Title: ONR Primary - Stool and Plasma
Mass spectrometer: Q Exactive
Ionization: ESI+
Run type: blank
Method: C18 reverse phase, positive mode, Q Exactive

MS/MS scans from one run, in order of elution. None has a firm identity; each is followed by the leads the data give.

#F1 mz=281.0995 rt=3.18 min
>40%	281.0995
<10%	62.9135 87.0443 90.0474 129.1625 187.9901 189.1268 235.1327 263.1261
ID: Ion formula probably C12H18NaO6+. Another ion of the same compound would help confirm this.

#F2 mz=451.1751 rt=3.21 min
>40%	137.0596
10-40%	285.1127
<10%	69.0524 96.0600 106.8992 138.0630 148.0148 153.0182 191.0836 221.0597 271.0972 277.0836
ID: Ion C26H27O7+, likely [M+H]+ of C26H26O7; structure open.
Peak assignments: m/z 285.1127 C17H17O4+; m/z 271.0972 C16H15O4+; m/z 221.0597 C15H9O2+; m/z 153.0182 C7H5O4+; m/z 137.0596 C8H9O2+
Chance of each structure for C26H26O7 [M+H]+: COc1cc(C2Oc3cc(OCCO)c4c(c3CC2O)CCc2cc(O)ccc2-4)ccc1O, p=50%; not listed, p=50%

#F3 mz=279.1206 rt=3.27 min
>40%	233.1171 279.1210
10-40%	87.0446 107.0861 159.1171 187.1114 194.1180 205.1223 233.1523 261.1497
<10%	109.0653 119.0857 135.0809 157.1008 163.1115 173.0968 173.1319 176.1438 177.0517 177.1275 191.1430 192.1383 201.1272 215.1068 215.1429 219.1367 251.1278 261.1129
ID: Ion formula probably C13H20NaO5+. Another ion of the same compound would help confirm this.

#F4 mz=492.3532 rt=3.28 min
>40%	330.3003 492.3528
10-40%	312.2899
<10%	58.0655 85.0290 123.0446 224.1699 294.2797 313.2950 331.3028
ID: Ion C25H50NO8+, likely [M+H]+ of C25H49NO8; structure open. Likely class: Fatty Acyls.
Peak assignments: m/z 492.3528 precursor; m/z 330.3003 C19H40NO3+; m/z 312.2899 C19H38NO2+; m/z 294.2797 C19H36NO+; m/z 123.0446 C7H7O2+; m/z 85.0290 C4H5O2+; m/z 58.0655 C3H8N+

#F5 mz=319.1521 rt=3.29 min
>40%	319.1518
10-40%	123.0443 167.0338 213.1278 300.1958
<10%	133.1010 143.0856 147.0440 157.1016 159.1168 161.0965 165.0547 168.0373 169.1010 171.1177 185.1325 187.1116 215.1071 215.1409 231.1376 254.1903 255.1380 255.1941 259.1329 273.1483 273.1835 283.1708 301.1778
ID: Low-mass fragments fit 169.1010 C13H13+, 159.1168 C12H15+, 157.1016 C12H13+, 143.0856 C11H11+, 133.1010 C10H13+, 123.0443 C7H7O2+. No formula scored well. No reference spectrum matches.

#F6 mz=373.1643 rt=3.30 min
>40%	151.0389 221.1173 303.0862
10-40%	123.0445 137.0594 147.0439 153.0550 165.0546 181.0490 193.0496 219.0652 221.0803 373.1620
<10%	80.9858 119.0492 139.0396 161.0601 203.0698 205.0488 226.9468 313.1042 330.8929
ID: Ion C21H25O6+, likely [M+H]+ of C21H24O6; structure open.
Peak assignments: m/z 373.1620 precursor; m/z 303.0862 C16H15O6+ (loss of C5H10); m/z 221.1173 C13H17O3+; m/z 221.0803 C12H13O4+; m/z 219.0652 C12H11O4+; m/z 205.0488 C11H9O4+; m/z 203.0698 C12H11O3+; m/z 193.0496 C10H9O4+; m/z 181.0490 C9H9O4+; m/z 165.0546 C9H9O3+; m/z 161.0601 C10H9O2+; m/z 153.0550 C8H9O3+; m/z 151.0389 C8H7O3+; m/z 147.0439 C9H7O2+; m/z 139.0396 C7H7O3+; m/z 137.0594 C8H9O2+; m/z 123.0445 C7H7O2+; m/z 119.0492 C8H7O+

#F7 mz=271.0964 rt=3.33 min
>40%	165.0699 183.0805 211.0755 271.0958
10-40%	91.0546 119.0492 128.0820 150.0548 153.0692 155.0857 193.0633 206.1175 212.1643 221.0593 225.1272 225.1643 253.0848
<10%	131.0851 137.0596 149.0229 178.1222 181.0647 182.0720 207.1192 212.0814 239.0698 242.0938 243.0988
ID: Ion C16H15O4+, likely [M+H]+ of C16H14O4; structure open. A better scan would help confirm this.
Peak assignments: m/z 271.0958 precursor; m/z 242.0938 C15H14O3+•; m/z 239.0698 C15H11O3+ (loss of CH4O); m/z 221.0593 C15H9O2+ (loss of CH6O2); m/z 211.0755 C14H11O2+ (loss of C2H4O2); m/z 183.0805 C13H11O+ (loss of C3H4O3); m/z 182.0720 C13H10O+•; m/z 181.0647 C13H9O+ (loss of C3H6O3); m/z 165.0699 C13H9+; m/z 155.0857 C12H11+; m/z 153.0692 C12H9+; m/z 149.0229 C8H5O3+; m/z 137.0596 C8H9O2+; m/z 131.0851 C10H11+; m/z 119.0492 C8H7O+; m/z 91.0546 C7H7+
Chance of each structure for C16H14O4 [M+H]+: COc1cc(C=Cc2ccc(O)c(C=O)c2)ccc1O, p=31%; COc1cc(C=Cc2ccc(O)cc2)cc(C=O)c1O (in silico), p=3%; not listed, p=66%

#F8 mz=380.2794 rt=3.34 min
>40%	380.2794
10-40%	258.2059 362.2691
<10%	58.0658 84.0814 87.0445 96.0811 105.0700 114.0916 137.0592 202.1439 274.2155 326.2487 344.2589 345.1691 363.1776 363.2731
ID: Ion C22H38NO4+, likely [M+H]+ of C22H37NO4; structure open.
Peak assignments: m/z 380.2794 precursor; m/z 362.2691 C22H36NO3+ (loss of H2O); m/z 344.2589 C22H34NO2+ (loss of 2 H2O); m/z 326.2487 C22H32NO+ (loss of 3 H2O); m/z 258.2059 C14H28NO3+; m/z 202.1439 C10H20NO3+; m/z 137.0592 C8H9O2+; m/z 114.0916 C6H12NO+; m/z 105.0700 C8H9+; m/z 96.0811 C6H10N+; m/z 87.0445 C4H7O2+; m/z 84.0814 C5H10N+; m/z 58.0658 C3H8N+
